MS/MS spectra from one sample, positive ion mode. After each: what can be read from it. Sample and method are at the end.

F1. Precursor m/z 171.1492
Dominant [> 40 %]: 72.0446 [C3H6NO+ (C6H13N lost)] / 89.0709 [C3H9N2O+ (C6H10 lost)] / 171.1491 [C9H19N2O+ (precursor)]
Intermediate [10–40 %]: 83.0857 [C6H11+ (C3H8N2O lost)] / 122.0192 / 148.9769 / 149.9407 / 150.0142
Minor [≤ 10 %]: 55.0547 [C4H7+ (C5H12N2O lost)] / 132.0055
-> [M+H]+ of C9H18N2O; best candidate, uncertain: 3-Cyclohexyl-1,1-dimethylurea, CN(C)C(=O)NC1CCCCC1. (p = 0.62). Retention time: 4.8 min.
Chance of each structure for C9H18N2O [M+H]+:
3-Cyclohexyl-1,1-dimethylurea, CN(C)C(=O)NC1CCCCC1: 62%
none of these: 38%

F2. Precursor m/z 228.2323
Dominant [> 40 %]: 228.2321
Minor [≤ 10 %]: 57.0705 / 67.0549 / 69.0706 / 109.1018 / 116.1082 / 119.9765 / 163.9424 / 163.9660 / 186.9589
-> Composition C14H30NO+; not identified further. This scan alone may not settle the call. Retention time: 4.9 min.

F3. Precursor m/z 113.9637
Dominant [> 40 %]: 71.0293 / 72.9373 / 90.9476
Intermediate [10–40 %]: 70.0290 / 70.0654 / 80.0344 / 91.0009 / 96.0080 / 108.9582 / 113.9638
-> Reads as iron adduct ion (FeC2H4NO+). This scan alone may not settle the call. (p = 0.95). Retention time: 4.8 min.

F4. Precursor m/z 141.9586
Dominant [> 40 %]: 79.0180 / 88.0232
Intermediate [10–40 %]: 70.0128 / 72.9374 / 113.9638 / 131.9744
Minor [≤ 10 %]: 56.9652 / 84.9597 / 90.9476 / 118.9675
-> Likely inorganic or metal-containing ion. (p = 0.80). Retention time: 4.9 min.

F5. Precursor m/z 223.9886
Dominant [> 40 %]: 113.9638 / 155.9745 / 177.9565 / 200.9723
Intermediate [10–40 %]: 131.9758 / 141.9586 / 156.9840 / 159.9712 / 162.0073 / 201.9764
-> Likely inorganic or metal-containing ion. (p = 0.80). Retention time: 4.7 min.

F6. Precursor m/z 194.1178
Dominant [> 40 %]: 135.0442 [C8H7O2+ (C3H9N lost)] / 167.0702 / 194.1178 [C11H16NO2+ (precursor)]
Intermediate [10–40 %]: 58.0655 [C3H8N+ (C8H8O2 lost)] / 95.0491 [C6H7O+ (C5H9NO lost)] / 113.9638 / 131.9744 / 149.0597 [C9H9O2+ (C2H7N lost)]
Minor [≤ 10 %]: 123.0820 [C8H11O+ (C3H5NO lost)] / 136.0495
-> C11H16NO2+; most likely C11H15NO2 as [M+H]+. No structure assigned. (p = 0.74). Retention time: 5.0 min.

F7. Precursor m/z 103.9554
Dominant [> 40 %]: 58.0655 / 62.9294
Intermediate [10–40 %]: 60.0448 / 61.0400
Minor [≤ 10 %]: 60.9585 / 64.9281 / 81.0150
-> No formula scored well. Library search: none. Retention time: 5.2 min.

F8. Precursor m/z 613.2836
Dominant [> 40 %]: 87.0440 [C4H7O2+]
Intermediate [10–40 %]: 59.0496 [C3H7O+] / 462.2664
Minor [≤ 10 %]: 126.0233 [C2H8NO3S+] / 209.1344 / 227.1454 / 319.2462 / 337.2572 / 480.2890 / 498.2935
-> [M+NH4]+ of C26H45NO10S2; a weak lead is 3-Sulfocholyltaurine, CC(CCC(=O)NCCS(=O)(=O)O)C1CCC2C3C(O)CC4CC(OS(=O)(=O)O)CCC4(C)C3CC(O)C12C or something close to it. This scan alone may not settle the call. (p = 0.51). Retention time: 5.3 min.
Chance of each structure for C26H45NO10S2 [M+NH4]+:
3-Sulfocholyltaurine, CC(CCC(=O)NCCS(=O)(=O)O)C1CCC2C3C(O)CC4CC(OS(=O)(=O)O)CCC4(C)C3CC(O)C12C: 13%
CC(CCC(=O)NCCS(=O)(=O)O)C1CCC2C3C(OS(=O)(=O)O)CC4CC(O)CCC4(C)C3CC(O)C12C: 7%
none of these: 80%

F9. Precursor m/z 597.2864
Dominant [> 40 %]: 126.0220 [C2H8NO3S+] / 464.2827
Intermediate [10–40 %]: 339.2720 / 465.2971
Minor [≤ 10 %]: 135.1184 [C10H15+] / 201.1670 [C12H25S+] / 208.0669 / 213.1670 [C13H25S+] / 466.2927 / 482.2994 [C23H48NO5S2+ (C3HNO4 lost)]
-> [M+NH4]+ of C26H45NO9S2; best candidate, uncertain: Taurochenodeoxycholic acid 3-sulfate, CC(CCC(=O)NCCS(=O)(=O)O)C1CCC2C3C(O)CC4CC(OS(=O)(=O)O)CCC4(C)C3CCC12C. This scan alone may not settle the call. (p = 0.56). Retention time: 5.0 min.
Chance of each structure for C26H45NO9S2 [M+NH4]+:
Taurochenodeoxycholic acid 3-sulfate, CC(CCC(=O)NCCS(=O)(=O)O)C1CCC2C3C(O)CC4CC(OS(=O)(=O)O)CCC4(C)C3CCC12C: 56%
taurodeoxycholic acid 3-sulfate, CC(CCC(=O)NCCS(=O)(=O)O)C1CCC2C3CCC4CC(OS(=O)(=O)O)CCC4(C)C3CC(O)C12C: 3%
none of these: 41%

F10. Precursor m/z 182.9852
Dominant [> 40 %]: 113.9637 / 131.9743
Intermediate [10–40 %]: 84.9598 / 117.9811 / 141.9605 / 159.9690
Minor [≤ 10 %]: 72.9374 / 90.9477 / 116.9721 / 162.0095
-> Likely inorganic or metal-containing ion. (p = 0.80). Retention time: 4.7 min.

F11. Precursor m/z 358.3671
Dominant [> 40 %]: 358.3675 [C22H48NO2+ (precursor)]
Intermediate [10–40 %]: 163.0754
Minor [≤ 10 %]: 57.0705 [C4H9+] / 88.0765 / 95.0862 [C7H11+] / 105.0343 / 106.0874 / 218.0831 / 242.9872 / 340.3618 [C22H46NO+ (H2O lost)]
-> Composition C22H48NO2+; not identified further. (p = 0.99). Retention time: 5.4 min.

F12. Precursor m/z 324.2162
Dominant [> 40 %]: 57.0703 [C4H9+] / 87.0441 [C4H7O2+] / 149.0232 [C8H5O3+ (C10H25NO lost)]
Intermediate [10–40 %]: 69.0707 [C5H9+] / 307.2313
Minor [≤ 10 %]: 59.0498 [C3H7O+] / 60.0452 [C2H6NO+] / 85.1017 [C6H13+] / 95.0866 [C7H11+] / 97.1018 [C7H13+]
-> Ion formula probably C18H30NO4+. (p = 0.81). Retention time: 5.4 min.

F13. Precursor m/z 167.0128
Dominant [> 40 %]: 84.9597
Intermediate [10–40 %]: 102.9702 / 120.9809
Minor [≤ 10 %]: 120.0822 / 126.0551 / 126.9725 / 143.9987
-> Likely inorganic or metal-containing ion. (p = 0.80). Retention time: 4.8 min.

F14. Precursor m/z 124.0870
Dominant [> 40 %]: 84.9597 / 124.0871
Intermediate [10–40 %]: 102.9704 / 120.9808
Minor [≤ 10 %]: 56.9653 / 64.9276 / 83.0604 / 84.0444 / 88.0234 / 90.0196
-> Composition C6H10N3+; not identified further. This scan alone may not settle the call. Retention time: 5.1 min.

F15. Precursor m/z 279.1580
Dominant [> 40 %]: 149.0233 [C8H5O3+ (C8H18O lost)]
Intermediate [10–40 %]: 57.0703 [C4H9+] / 150.0266
-> [M+H]+ of C16H22O4; a weak lead is Dibutyl phthalate, CCCCOC(=O)c1ccccc1C(=O)OCCCC or something close to it. Likely class: Benzene and substituted derivatives. (p = 0.55). Retention time: 5.4 min.
Chance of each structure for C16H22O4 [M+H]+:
Dibutyl phthalate, CCCCOC(=O)c1ccccc1C(=O)OCCCC: 55%
Diisobutyl phthalate, CC(C)COC(=O)c1ccccc1C(=O)OCC(C)C: 11%
none of these: 34%

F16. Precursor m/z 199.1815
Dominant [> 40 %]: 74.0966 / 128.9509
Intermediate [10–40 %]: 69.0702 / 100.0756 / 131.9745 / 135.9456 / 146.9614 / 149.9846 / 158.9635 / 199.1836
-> C11H23N2O+; most likely C11H22N2O as [M+H]+. No structure assigned. Much of the strong signal is not assigned to this ion. Retention time: 4.8 min.

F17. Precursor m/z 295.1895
Dominant [> 40 %]: 85.0284 [C4H5O2+] / 101.0233 [C4H5O3+ (C13H22O lost)] / 221.1172 [C13H17O3+ (C4H10O lost)]
Intermediate [10–40 %]: 57.0703 [C4H9+] / 139.1137 [C9H15O+ (C8H12O3 lost)] / 175.1143 / 193.1256 / 232.9280 / 239.1311 / 295.1914 [C17H27O4+ (precursor)]
-> C17H27O4+; most likely C17H26O4 as [M+H]+. No structure assigned. (p = 0.86). Retention time: 4.9 min.

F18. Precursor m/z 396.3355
Dominant [> 40 %]: 59.0500 [C3H7O+] / 71.0858 [C5H11+] / 85.1012 [C6H13+] / 89.0606 [C4H9O2+] / 133.0859 [C6H13O3+] / 379.3071 [C20H43O6+ (NH3 lost)]
Intermediate [10–40 %]: 57.0703 [C4H9+] / 83.0865 [C6H11+] / 117.0923 [C6H13O2+] / 239.1525
-> C20H46NO6+; most likely C20H42O6 as [M+NH4]+. No structure assigned. This scan alone may not settle the call. (p = 0.82). Retention time: 5.1 min.
Chance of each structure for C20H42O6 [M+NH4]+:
2-[2-[2-[2-(2-decoxyethoxy)ethoxy]ethoxy]ethoxy]ethanol, CCCCCCCCCCOCCOCCOCCOCCOCCO: 42%
CCCCC(C)CCCCOCCOCCOCCOCCOCCO: 5%
CCCCCCC(C)CCOCCOCCOCCOCCOCCO: 4%
CC(C)CCCCCCCOCCOCCOCCOCCOCCO: 3%
CCCCCC(C)CCCOCCOCCOCCOCCOCCO: 3%
none of these: 43%

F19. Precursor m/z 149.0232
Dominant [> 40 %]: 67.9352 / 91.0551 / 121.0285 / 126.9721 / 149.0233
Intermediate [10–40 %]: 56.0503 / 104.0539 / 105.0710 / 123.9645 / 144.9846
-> Ion formula probably C8H5O3+. Much of the strong signal is not assigned to this ion. Retention time: 4.9 min.

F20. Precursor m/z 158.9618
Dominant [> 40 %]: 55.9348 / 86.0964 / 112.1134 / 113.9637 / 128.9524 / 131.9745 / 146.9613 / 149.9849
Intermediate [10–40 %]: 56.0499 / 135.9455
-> Reads as iron adduct ion (FeC3H5NO3+). (p = 0.94). Retention time: 5.1 min.

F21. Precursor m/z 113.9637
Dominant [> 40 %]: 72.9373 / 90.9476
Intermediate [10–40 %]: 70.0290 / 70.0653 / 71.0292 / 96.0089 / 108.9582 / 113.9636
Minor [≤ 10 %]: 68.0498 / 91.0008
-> Reads as iron adduct ion (FeC2H4NO+). (p = 0.97). Retention time: 5.2 min.

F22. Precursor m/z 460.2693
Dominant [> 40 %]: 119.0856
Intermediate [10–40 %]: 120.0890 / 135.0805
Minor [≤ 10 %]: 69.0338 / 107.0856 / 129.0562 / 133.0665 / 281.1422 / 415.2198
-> No formula scored well. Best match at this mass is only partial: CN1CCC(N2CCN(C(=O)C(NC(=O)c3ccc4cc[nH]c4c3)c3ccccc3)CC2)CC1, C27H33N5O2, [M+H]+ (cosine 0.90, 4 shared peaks). Retention time: 4.9 min.

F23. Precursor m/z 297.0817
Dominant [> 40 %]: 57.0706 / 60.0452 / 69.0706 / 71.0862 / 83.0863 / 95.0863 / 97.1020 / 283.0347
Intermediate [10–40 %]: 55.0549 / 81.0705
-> Likely metal adduct ion. This scan alone may not settle the call. (p = 0.75). Retention time: 5.1 min.

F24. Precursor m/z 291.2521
Dominant [> 40 %]: 57.0703 [C4H9+] / 71.0857 [C5H11+] / 85.1012 [C6H13+] / 89.0597 / 151.0965 [C6H15O4+ (C10H20 lost)]
Intermediate [10–40 %]: 121.0292 / 133.0876 / 269.0604
Minor [≤ 10 %]: 167.0354 / 219.1764
-> [M+H]+ of C16H34O4; probably 2-[2-(2-decoxyethoxy)ethoxy]ethanol, CCCCCCCCCCOCCOCCOCCO or a near isomer. (p = 0.71). Retention time: 5.2 min.
Chance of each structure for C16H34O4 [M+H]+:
2-[2-(2-decoxyethoxy)ethoxy]ethanol, CCCCCCCCCCOCCOCCOCCO: 71%
none of these: 29%

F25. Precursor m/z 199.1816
Dominant [> 40 %]: 74.0966 [C4H12N+ (C7H11NO lost)]
Intermediate [10–40 %]: 100.0758 [C5H10NO+ (C6H13N lost)] / 115.9795 / 128.9510 / 131.9760 / 149.9850 / 159.9693 / 177.9797 / 199.1807 [C11H23N2O+ (precursor)]
Minor [≤ 10 %]: 146.9634
-> C11H23N2O+; most likely C11H22N2O as [M+H]+. No structure assigned. Likely class: Organic carbonic acids and derivatives. (p = 0.89). Retention time: 5.2 min.
Chance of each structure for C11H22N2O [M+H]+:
3-cyclohexyl-1,1-diethylurea, CCN(CC)C(=O)NC1CCCCC1: 16%
3-(cyclopentylmethyl)-1,1-diethylurea, CCN(CC)C(=O)NCC1CCCC1: 3%
none of these: 81%

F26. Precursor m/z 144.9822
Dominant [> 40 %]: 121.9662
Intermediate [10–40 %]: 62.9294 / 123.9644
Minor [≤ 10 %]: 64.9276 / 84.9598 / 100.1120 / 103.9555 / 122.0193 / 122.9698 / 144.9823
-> Likely inorganic or metal-containing ion. (p = 0.80). Retention time: 4.8 min.

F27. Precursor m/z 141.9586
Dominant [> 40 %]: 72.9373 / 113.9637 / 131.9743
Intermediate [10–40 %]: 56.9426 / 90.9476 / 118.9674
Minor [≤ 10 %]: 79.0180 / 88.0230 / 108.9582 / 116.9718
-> Likely inorganic or metal-containing ion. (p = 0.80). Retention time: 5.4 min.

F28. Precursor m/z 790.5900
Dominant [> 40 %]: 59.0495 [C3H7O+]
Intermediate [10–40 %]: 117.0911 [C6H13O2+] / 175.1331 [C9H19O3+]
Minor [≤ 10 %]: 57.0339 [C3H5O+] / 60.0533 / 115.0768 [C6H11O2+] / 233.1773 / 447.3531
-> Likely CC(O)COC(C)COC(C)COC(C)COC(C)COC(C)COC(C)COC(C)COC(C)COC(C)COC(C)COC(C)COC(C)CO (C39H80O14, [M+NH4]+). Likely class: Organooxygen compounds. (p = 0.77). Retention time: 5.1 min.
Chance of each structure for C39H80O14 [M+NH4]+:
CC(O)COC(C)COC(C)COC(C)COC(C)COC(C)COC(C)COC(C)COC(C)COC(C)COC(C)COC(C)COC(C)CO: 77%
none of these: 23%

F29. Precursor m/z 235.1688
Dominant [> 40 %]: 235.1689 [C15H23O2+ (precursor)]
Intermediate [10–40 %]: 57.0703 [C4H9+ (C11H14O2 lost)] / 179.1068 [C11H15O2+ (C4H8 lost)]
Minor [≤ 10 %]: 88.0223 / 90.9771 / 126.0565 / 138.0558 / 177.0566 / 180.1122 / 211.9423
-> [M+H]+ of C15H22O2; best candidate, uncertain: 3,5-Ditert-butyl-4-hydroxybenzaldehyde, CC(C)(C)c1cc(C=O)cc(C(C)(C)C)c1O. (p = 0.68). Retention time: 5.2 min.
Chance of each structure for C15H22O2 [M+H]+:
3,5-Ditert-butyl-4-hydroxybenzaldehyde, CC(C)(C)c1cc(C=O)cc(C(C)(C)C)c1O: 68%
3,5-Di-tert-butylsalicylaldehyde, CC(C)(C)c1cc(C=O)c(O)c(C(C)(C)C)c1: 19%
3,5-Di-tert-butylbenzoic acid, CC(C)(C)c1cc(C(=O)O)cc(C(C)(C)C)c1: 3%
none of these: 10%

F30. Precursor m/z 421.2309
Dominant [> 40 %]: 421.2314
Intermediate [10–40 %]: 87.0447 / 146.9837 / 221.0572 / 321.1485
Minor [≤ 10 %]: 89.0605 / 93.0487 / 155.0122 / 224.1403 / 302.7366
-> [M+Na]+ of C18H39O7P; best candidate, uncertain: Tri(butoxyethyl)phosphate, CCCCOCCOP(=O)(OCCOCCCC)OCCOCCCC. Retention time: 5.3 min.

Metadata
MS platform: Q-Exactive
Sample: run type: blank
Project: Mouse Fecal Metabolites
Repository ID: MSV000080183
